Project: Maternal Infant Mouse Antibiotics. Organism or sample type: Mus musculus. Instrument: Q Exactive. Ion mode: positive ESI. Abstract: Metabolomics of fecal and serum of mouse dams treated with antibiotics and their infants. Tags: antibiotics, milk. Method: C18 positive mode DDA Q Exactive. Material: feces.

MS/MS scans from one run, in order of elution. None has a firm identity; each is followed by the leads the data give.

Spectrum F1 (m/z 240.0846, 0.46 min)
major, >20%: 101.060 [C5H9O2+ (loss of C4H6NNaO3)]	105.034 [C7H5O+ (loss of C2H10NNaO4)]	136.076 [C8H10NO+ (loss of CH5NaO4)]	149.060 [C9H9O2+ (loss of H6NNaO3)]	163.076	194.079 [C8H13NNaO3+ (loss of CH2O2)]	222.074 [C9H13NNaO4+ (loss of H2O)]	223.144	240.085 [C9H15NNaO5+ precursor]
minor, <20%: 59.050 [C3H7O+ (loss of C6H8NNaO4)]	70.065 [C4H8N+ (loss of C5H7NaO5)]	72.081 [C4H10N+ (loss of C5H5NaO5)]	84.081 [C5H10N+ (loss of C4H5NaO5)]	110.060 [C6H8NO+ (loss of C3H7NaO4)]	121.065 [C8H9O+ (loss of CH6NNaO4)]	122.060 [C7H8NO+ (loss of C2H7NaO4)]	126.092 [C7H12NO+ (loss of C2H3NaO4)]	152.071 [C8H10NO2+ (loss of CH5NaO3)]	181.050 [C9H9O4+ (loss of H6NNaO)]	182.082 [C9H12NO3+ (loss of H3NaO2)]	222.113	223.108
Interpretation: C9H15NNaO5+; most likely C9H15NO5 as [M+Na]+. No structure assigned. Estimated probability 0.80.

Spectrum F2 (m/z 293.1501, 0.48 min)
major, >20%: 84.081 [C5H10N+]	102.091 [C5H12NO+ (loss of C10H9NO3)]	293.150 [C15H21N2O4+ precursor]
minor, <20%: 70.065 [C4H8N+]	72.081 [C4H10N+]	86.097 [C5H12N+]	102.055 [C4H8NO2+ (loss of C11H13NO2)]	103.095	120.081 [C8H10N+ (loss of C7H11NO4)]	123.092 [C7H11N2+ (loss of C8H10O4)]	130.086 [C6H12NO2+ (loss of C9H9NO2)]	136.076 [C8H10NO+ (loss of C7H11NO3)]	206.118 [C12H16NO2+ (loss of C3H5NO2)]	207.150 [C12H19N2O+ (loss of C3H2O3)]	230.102	250.029	250.192	252.008	252.171	268.040	270.019	276.135
Interpretation: Ion formula probably C15H21N2O4+. Another ion of the same compound would help confirm this. Estimated probability 0.69.

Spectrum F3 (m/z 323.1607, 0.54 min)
major, >20%: 102.091 [C5H12NO+]
minor, <20%: 70.066	84.081 [C5H10N+]	86.097	103.095	120.081 [C8H10N+]	122.071	130.087	176.107 [C11H14NO+ (loss of C5H9NO4)]	177.087	195.113	221.129	235.964	249.980	265.155	266.103	277.975	323.160 [C16H23N2O5+ precursor]
Interpretation: C16H23N2O5+; most likely C16H22N2O5 as [M+H]+. No structure assigned. Estimated probability 0.76.

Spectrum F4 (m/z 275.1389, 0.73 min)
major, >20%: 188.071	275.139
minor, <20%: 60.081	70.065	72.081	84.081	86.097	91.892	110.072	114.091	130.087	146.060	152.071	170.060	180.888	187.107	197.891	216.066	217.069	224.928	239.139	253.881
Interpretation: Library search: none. Ranked ion formulas (unconfirmed): C15H19N2O3+ (score 0.20, explains 66%). Losses from the precursor: C3H9N to 216.066. Fragments with one fitting formula: 152.071 C8H10NO2+, 130.087 C6H12NO2+, 114.091 C6H12NO+, 110.072 C5H8N3+, 86.097 C5H12N+, 84.081 C5H10N+, 72.081 C4H10N+, 70.065 C4H8N+, 60.081 C3H10N+.

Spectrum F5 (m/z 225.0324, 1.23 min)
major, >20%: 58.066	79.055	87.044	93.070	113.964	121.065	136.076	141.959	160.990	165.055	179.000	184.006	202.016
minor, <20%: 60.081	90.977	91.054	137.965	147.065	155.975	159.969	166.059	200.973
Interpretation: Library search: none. No formula scored well. Fragments with one fitting formula: 147.065 C6H11O4+, 121.065 C8H9O+, 93.070 C7H9+, 91.054 C7H7+, 87.044 C4H7O2+, 79.055 C6H7+.

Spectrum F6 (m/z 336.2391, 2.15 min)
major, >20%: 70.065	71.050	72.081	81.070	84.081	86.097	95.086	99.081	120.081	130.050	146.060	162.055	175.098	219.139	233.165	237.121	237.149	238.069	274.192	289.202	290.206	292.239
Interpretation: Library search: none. No formula scored well. Fragments with one fitting formula: 130.050 C5H8NO3+, 120.081 C8H10N+, 99.081 C6H11O+, 95.086 C7H11+, 86.097 C5H12N+, 84.081 C5H10N+, 81.070 C6H9+, 72.081 C4H10N+, 71.050 C4H7O+, 70.065 C4H8N+.

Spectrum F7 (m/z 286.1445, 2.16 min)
major, >20%: 101.060 [C5H9O2+ (loss of C12H11NO)]	186.092 [C12H12NO+ (loss of C5H8O2)]	286.144 [C17H20NO3+ precursor]
minor, <20%: 55.055 [C4H7+]	70.066 [C4H8N+]	72.081 [C4H10N+]	81.070 [C6H9+]	84.081 [C5H10N+]	85.065 [C5H9O+]	86.097 [C5H12N+]	116.071 [C5H10NO2+ (loss of C12H10O)]	128.107 [C7H14NO+ (loss of C10H6O2)]	133.101 [C10H13+ (loss of C7H7NO3)]	151.112 [C10H15O+ (loss of C7H5NO2)]	155.045	169.122	208.883	226.894	233.084	236.879	251.095	264.874
Interpretation: Ion formula probably C17H20NO3+. Estimated probability 0.57.

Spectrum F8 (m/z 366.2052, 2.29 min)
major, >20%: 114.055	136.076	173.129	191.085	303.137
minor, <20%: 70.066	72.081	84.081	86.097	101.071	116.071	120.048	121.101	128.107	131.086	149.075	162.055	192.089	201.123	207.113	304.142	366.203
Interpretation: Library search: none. No formula scored well. Fragments with one fitting formula: 173.129 C8H17N2O2+, 136.076 C8H10NO+, 116.071 C5H10NO2+, 114.055 C5H8NO2+, 101.071 C4H9N2O+, 86.097 C5H12N+, 84.081 C5H10N+, 72.081 C4H10N+, 70.066 C4H8N+.

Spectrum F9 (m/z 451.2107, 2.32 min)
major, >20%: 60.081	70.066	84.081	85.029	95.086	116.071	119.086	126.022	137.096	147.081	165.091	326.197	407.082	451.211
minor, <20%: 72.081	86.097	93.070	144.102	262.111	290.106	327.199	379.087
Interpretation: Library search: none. Ranked ion formulas (unconfirmed): C19H35N2O8S+ (score 0.12, explains 92%). Fragments with one fitting formula: 165.091 C10H13O2+, 144.102 C7H14NO2+, 137.096 C9H13O+, 119.086 C9H11+, 116.071 C5H10NO2+, 95.086 C7H11+, 93.070 C7H9+, 86.097 C5H12N+, 85.029 C4H5O2+, 84.081 C5H10N+, 72.081 C4H10N+, 70.066 C4H8N+, 60.081 C3H10N+.

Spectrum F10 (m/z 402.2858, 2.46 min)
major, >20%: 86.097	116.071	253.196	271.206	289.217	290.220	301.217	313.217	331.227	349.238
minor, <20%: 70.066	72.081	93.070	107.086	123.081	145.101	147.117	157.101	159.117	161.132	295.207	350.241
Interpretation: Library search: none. Ranked ion formulas (unconfirmed): C21H40NO6+ (score 0.72, explains 88%). If C21H40NO6+: fragment formulas: 349.238 C21H33O4+, 331.227 C21H31O3+, 313.217 C21H29O2+, 301.217 C20H29O2+, 289.217 C19H29O2+, 271.206 C19H27O+, 253.196 C19H25+, 161.132 C12H17+, 159.117 C12H15+, 157.101 C12H13+, 147.117 C11H15+, 145.101 C11H13+, 123.081 C8H11O+, 107.086 C8H11+, 93.070 C7H9+.

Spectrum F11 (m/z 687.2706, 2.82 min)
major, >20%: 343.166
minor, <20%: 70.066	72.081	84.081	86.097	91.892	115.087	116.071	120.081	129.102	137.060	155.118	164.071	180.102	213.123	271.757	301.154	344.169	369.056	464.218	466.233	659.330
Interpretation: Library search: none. No formula scored well. Fragments with one fitting formula: 155.118 C8H15N2O+, 137.060 C8H9O2+, 120.081 C8H10N+, 116.071 C5H10NO2+, 115.087 C5H11N2O+, 86.097 C5H12N+, 84.081 C5H10N+, 70.066 C4H8N+.

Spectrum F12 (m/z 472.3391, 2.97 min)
major, >20%: 196.133 [C11H18NO2+]	214.144 [C11H20NO3+]	259.202 [C13H27N2O3+]
minor, <20%: 72.081	86.097	124.112	197.137	200.165	215.148	242.176 [C13H24NO3+]	260.206	472.339 [C24H46N3O6+ precursor]
Interpretation: C24H46N3O6+; most likely C24H45N3O6 as [M+H]+. No structure assigned. Estimated probability 0.86.

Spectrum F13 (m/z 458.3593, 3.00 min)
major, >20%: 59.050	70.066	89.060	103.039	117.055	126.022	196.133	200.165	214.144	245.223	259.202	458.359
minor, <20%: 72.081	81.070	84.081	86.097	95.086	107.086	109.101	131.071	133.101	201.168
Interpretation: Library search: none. Ranked ion formulas (unconfirmed): C24H48N3O5+ (score 0.27, explains 92%). Fragments with one fitting formula: 133.101 C10H13+, 131.071 C6H11O3+, 117.055 C5H9O3+, 109.101 C8H13+, 107.086 C8H11+, 103.039 C4H7O3+, 95.086 C7H11+, 89.060 C4H9O2+, 86.097 C5H12N+, 84.081 C5H10N+, 81.070 C6H9+, 72.081 C4H10N+, 70.066 C4H8N+, 59.050 C3H7O+.

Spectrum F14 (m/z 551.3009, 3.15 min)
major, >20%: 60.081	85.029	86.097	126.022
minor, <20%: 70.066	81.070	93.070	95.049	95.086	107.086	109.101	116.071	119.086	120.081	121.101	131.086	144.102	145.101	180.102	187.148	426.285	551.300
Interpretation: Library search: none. Ranked ion formulas (unconfirmed): C25H47N2O9S+ (score 0.08, explains 100%). Fragments with one fitting formula: 145.101 C11H13+, 144.102 C7H14NO2+, 131.086 C10H11+, 120.081 C8H10N+, 119.086 C9H11+, 116.071 C5H10NO2+, 109.101 C8H13+, 107.086 C8H11+, 95.086 C7H11+, 95.049 C6H7O+, 93.070 C7H9+, 86.097 C5H12N+, 85.029 C4H5O2+, 81.070 C6H9+, 70.066 C4H8N+, 60.081 C3H10N+.

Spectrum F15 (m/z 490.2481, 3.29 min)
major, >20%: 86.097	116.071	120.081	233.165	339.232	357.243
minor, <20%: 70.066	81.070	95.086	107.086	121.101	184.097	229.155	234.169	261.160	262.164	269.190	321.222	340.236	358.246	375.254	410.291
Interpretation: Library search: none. No formula scored well. Losses from the precursor: SO3 to 410.291. Fragments with one fitting formula: 120.081 C8H10N+, 116.071 C5H10NO2+, 86.097 C5H12N+, 70.066 C4H8N+.

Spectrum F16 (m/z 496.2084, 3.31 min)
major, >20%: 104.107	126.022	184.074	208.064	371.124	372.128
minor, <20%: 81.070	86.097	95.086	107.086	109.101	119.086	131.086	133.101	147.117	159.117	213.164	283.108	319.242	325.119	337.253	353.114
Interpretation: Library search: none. No formula scored well. Fragments with one fitting formula: 159.117 C12H15+, 147.117 C11H15+, 133.101 C10H13+, 131.086 C10H11+, 119.086 C9H11+, 109.101 C8H13+, 107.086 C8H11+, 104.107 C5H14NO+, 95.086 C7H11+, 86.097 C5H12N+, 81.070 C6H9+.

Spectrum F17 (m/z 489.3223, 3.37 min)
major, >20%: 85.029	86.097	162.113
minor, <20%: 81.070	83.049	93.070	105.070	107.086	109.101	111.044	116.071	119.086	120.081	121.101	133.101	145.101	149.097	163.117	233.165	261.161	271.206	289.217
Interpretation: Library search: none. No formula scored well. Fragments with one fitting formula: 162.113 C7H16NO3+, 149.097 C10H13O+, 145.101 C11H13+, 133.101 C10H13+, 120.081 C8H10N+, 119.086 C9H11+, 116.071 C5H10NO2+, 111.044 C6H7O2+, 109.101 C8H13+, 107.086 C8H11+, 105.070 C8H9+, 93.070 C7H9+, 86.097 C5H12N+, 85.029 C4H5O2+, 83.049 C5H7O+, 81.070 C6H9+.

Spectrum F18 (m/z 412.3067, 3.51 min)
major, >20%: 67.055 [C5H7+]	81.070 [C6H9+]	93.070 [C7H9+]	95.086 [C7H11+]	107.086 [C8H11+]	109.101 [C8H13+]	119.086 [C9H11+]	121.101	133.101 [C10H13+]	135.117 [C10H15+]	147.117 [C11H15+]	149.133 [C11H17+]	155.107 [C9H15O2+]	159.117 [C12H15+]	161.133 [C12H17+]	173.118 [C9H17O3+]	195.138 [C12H19O2+]	277.217 [C18H29O2+ (loss of C5H13NO3)]	295.227 [C18H31O3+ (loss of C5H11NO2)]	341.248 [C23H33O2+ (loss of H9NO3)]	359.189	359.258 [C23H35O3+ (loss of 2 H2O + NH3)]
Interpretation: Ion formula probably C23H42NO5+. Estimated probability 0.83.

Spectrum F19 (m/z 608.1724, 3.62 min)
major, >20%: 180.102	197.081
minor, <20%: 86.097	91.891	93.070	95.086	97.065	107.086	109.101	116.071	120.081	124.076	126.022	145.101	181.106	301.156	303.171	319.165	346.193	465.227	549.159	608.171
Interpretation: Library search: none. Ranked ion formulas (unconfirmed): C26H30N3O14+ (score 0.16, explains 92%). Fragments with one fitting formula: 124.076 C7H10NO+, 120.081 C8H10N+, 86.097 C5H12N+.

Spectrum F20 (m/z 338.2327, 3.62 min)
major, >20%: 85.029 [C4H5O2+]	144.081 [C10H10N+ (loss of C9H22O4)]
minor, <20%: 69.070 [C5H9+]	81.070 [C6H9+]	93.070 [C7H9+]	95.086 [C7H11+]	107.086 [C8H11+]	109.101 [C8H13+]	119.086 [C9H11+]	121.101	123.117 [C9H15+]	125.096 [C8H13O+]	133.101 [C10H13+]	137.060 [C8H9O2+]	143.107 [C8H15O2+ (loss of C11H17NO2)]	149.133 [C11H17+ (loss of C8H15NO4)]	153.091 [C9H13O2+ (loss of C10H19NO2)]	257.154 [C17H21O2+ (loss of C2H11NO2)]	258.058	279.160 [C16H23O4+ (loss of C3H9N)]	303.232	338.233 [C19H32NO4+ precursor]
Interpretation: Ion formula probably C19H32NO4+. Estimated probability 0.87.

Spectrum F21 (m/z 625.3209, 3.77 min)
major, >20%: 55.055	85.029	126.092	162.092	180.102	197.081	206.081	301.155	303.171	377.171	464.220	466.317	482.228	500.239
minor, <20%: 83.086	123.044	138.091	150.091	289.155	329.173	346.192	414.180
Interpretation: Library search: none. No formula scored well. Fragments with one fitting formula: 150.091 C9H12NO+, 138.091 C8H12NO+, 126.092 C7H12NO+, 123.044 C7H7O2+, 85.029 C4H5O2+, 83.086 C6H11+, 55.055 C4H7+.

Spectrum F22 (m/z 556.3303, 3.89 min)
major, >20%: 81.070 [C6H9+]	85.029 [C4H5O2+]	93.070 [C7H9+]	95.086 [C7H11+]	105.070 [C8H9+]	107.086 [C8H11+]	109.101 [C8H13+]	116.071 [C5H10NO2+]	119.086 [C9H11+]	121.101	126.022 [C2H8NO3S+]	133.101 [C10H13+]	135.117 [C10H15+]	145.101 [C11H13+]	159.117 [C12H15+]	173.133 [C13H17+]	198.092 [C13H12NO+]	217.119	226.087 [C14H12NO2+]	267.211 [C20H27+]	377.285 [C27H37O+ (loss of C2H13NO6S)]	502.298 [C29H44NO4S+ (loss of 3 H2O)]
Interpretation: Ion formula probably C29H50NO7S+. Estimated probability 0.53.
